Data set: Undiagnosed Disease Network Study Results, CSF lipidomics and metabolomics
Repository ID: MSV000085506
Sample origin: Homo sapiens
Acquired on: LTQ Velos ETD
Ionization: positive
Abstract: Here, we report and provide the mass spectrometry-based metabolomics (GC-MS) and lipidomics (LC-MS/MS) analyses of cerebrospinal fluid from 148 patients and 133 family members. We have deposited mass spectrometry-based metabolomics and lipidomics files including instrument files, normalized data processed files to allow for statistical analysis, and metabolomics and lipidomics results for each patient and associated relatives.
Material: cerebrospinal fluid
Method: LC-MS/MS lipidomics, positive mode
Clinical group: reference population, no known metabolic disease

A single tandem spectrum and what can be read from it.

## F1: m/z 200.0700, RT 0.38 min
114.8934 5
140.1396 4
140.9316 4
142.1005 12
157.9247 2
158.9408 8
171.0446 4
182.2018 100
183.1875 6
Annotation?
Tentative composition C12H10NO2+. Much of the strong signal is not assigned to this ion.
